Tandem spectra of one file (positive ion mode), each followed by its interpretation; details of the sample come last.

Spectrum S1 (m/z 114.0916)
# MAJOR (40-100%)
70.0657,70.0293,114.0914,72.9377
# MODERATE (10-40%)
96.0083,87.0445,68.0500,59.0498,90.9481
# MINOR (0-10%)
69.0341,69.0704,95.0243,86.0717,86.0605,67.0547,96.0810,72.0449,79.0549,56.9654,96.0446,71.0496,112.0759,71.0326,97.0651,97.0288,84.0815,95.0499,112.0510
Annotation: Ion C6H12NO+, likely [M+H]+ of C6H11NO; structure open. Estimated probability 0.87. tR 62 s.
Assigned peaks: m/z 59.0498 C3H7O+ (loss of C3H5N); m/z 67.0547 C5H7+ (loss of CH5NO); m/z 68.0500 C4H6N+ (loss of C2H6O); m/z 69.0341 C4H5O+ (loss of C2H7N); m/z 69.0704 C5H9+ (loss of CH3NO); m/z 70.0293 C3H4NO+ (loss of C3H8); m/z 70.0657 C4H8N+ (loss of C2H4O); m/z 86.0605 C4H8NO+ (loss of C2H4); m/z 114.0914 C6H12NO+ (precursor)
Candidates, with the chance of each: Aminocaproic acid, NCCCCCC(=O)O as [M+H-H2O]+ (0.07); 2,4,5-trimethyl-2,5-dihydro-1,3-oxazole, CC1=NC(C)OC1C as [M+H]+ (0.04); 2-[[(1E)-buta-1,3-dienyl]amino]ethanol, C=CC=CNCCO as [M+H]+ (0.03); other (0.86)

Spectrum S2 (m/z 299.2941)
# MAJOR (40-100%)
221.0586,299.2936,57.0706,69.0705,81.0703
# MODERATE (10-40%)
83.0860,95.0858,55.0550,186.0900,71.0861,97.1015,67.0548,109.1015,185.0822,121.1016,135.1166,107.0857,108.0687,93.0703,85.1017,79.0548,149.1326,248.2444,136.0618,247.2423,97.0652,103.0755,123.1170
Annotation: Ion C19H39O2+, likely [M+H]+ of C19H38O2; structure open. Estimated probability 0.82. tR 62 s.
Assigned peaks: m/z 55.0550 C4H7+; m/z 57.0706 C4H9+; m/z 67.0548 C5H7+; m/z 69.0705 C5H9+; m/z 71.0861 C5H11+; m/z 79.0548 C6H7+; m/z 81.0703 C6H9+; m/z 83.0860 C6H11+; m/z 85.1017 C6H13+; m/z 93.0703 C7H9+; m/z 95.0858 C7H11+; m/z 97.0652 C6H9O+; m/z 97.1015 C7H13+; m/z 103.0755 C5H11O2+; m/z 107.0857 C8H11+; m/z 109.1015 C8H13+; m/z 121.1016 C9H13+; m/z 123.1170 C9H15+; m/z 135.1166 C10H15+; m/z 149.1326 C11H17+; m/z 247.2423 C18H31+ (loss of CH8O2); m/z 299.2936 C19H39O2+ (precursor)
Candidates for C19H38O2 [M+H]+, with the chance of each: FA 19:0, CCCCCCCCCCCCCCCCCCC(=O)O (0.28); pristanate, CC(C)CCCC(C)CCCC(C)CCCC(C)C(=O)O (0.12); Methyl stearate, CCCCCCCCCCCCCCCCCC(=O)OC (0.07); other (0.53)

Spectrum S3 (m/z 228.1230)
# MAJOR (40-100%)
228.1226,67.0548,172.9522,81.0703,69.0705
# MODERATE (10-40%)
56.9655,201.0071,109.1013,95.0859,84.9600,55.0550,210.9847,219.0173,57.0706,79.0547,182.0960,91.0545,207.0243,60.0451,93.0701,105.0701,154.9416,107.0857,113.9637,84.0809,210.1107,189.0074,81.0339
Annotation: Ion formula probably C11H18NO4+. Estimated probability 0.90. tR 64 s.
Assigned peaks: m/z 55.0550 C4H7+; m/z 57.0706 C4H9+; m/z 60.0451 C2H6NO+; m/z 67.0548 C5H7+; m/z 69.0705 C5H9+; m/z 79.0547 C6H7+; m/z 81.0339 C5H5O+; m/z 81.0703 C6H9+; m/z 84.0809 C5H10N+; m/z 91.0545 C7H7+; m/z 93.0701 C7H9+; m/z 95.0859 C7H11+; m/z 105.0701 C8H9+; m/z 107.0857 C8H11+; m/z 109.1013 C8H13+; m/z 228.1226 C11H18NO4+ (precursor)

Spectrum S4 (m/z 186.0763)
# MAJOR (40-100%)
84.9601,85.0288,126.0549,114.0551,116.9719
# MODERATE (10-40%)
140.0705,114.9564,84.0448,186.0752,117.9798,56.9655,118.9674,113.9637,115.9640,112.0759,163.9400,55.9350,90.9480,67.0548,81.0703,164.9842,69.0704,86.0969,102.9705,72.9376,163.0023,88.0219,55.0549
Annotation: Ion formula probably C8H12NO4+. Some main peaks are unassigned, so the spectrum may be mixed. tR 66 s.

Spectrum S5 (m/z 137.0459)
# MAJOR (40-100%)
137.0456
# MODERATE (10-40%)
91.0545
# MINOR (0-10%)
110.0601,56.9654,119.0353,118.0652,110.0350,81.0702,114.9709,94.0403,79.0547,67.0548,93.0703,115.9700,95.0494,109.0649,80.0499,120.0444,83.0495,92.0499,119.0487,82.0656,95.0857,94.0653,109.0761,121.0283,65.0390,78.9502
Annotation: Ion C5H5N4O+, likely [M+H]+ of C5H4N4O; structure open. tR 69 s.

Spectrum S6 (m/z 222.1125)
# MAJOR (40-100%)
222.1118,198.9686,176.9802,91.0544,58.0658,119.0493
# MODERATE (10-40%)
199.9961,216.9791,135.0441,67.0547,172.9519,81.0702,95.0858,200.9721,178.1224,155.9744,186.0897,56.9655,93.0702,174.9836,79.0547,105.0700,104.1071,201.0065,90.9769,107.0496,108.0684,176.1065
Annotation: Ion C12H16NO3+, likely [M+H]+ of C12H15NO3; structure open. A better scan would help confirm this. Estimated probability 0.74. tR 70 s.
Assigned peaks: m/z 58.0658 C3H8N+; m/z 67.0547 C5H7+; m/z 79.0547 C6H7+; m/z 81.0702 C6H9+; m/z 91.0544 C7H7+; m/z 93.0702 C7H9+; m/z 95.0858 C7H11+; m/z 105.0700 C8H9+; m/z 107.0496 C7H7O+; m/z 119.0493 C8H7O+; m/z 135.0441 C8H7O2+ (loss of C4H9NO); m/z 176.1065 C11H14NO+ (loss of CH2O2); m/z 178.1224 C11H16NO+ (loss of CO2); m/z 222.1118 C12H16NO3+ (precursor)
Candidates for C12H15NO3 [M+H]+, with the chance of each: 3-phenyl-2-(propanoylamino)propanoic acid, CCC(=O)NC(Cc1ccccc1)C(=O)O (0.22); other (0.78)

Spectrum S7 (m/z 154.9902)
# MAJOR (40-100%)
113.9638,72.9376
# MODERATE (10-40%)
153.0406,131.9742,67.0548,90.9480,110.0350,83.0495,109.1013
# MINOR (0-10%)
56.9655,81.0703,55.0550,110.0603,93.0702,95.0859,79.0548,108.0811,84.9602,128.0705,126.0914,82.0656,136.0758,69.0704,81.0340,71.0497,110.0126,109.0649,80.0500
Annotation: Reads as iron adduct ion (FeC4H7N2O+). Estimated probability 0.94. tR 70 s.

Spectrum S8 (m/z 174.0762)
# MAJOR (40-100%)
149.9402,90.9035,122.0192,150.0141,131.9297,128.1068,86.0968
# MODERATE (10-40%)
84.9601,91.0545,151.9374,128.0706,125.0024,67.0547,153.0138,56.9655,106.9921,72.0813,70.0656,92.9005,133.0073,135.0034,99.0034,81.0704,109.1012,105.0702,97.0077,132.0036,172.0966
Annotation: The ion is C7H12NO4+. A better scan would help confirm this. Some main peaks are unassigned, so the spectrum may be mixed. tR 72 s.

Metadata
Instrument: Q Exactive Plus
Run type: blank
Method: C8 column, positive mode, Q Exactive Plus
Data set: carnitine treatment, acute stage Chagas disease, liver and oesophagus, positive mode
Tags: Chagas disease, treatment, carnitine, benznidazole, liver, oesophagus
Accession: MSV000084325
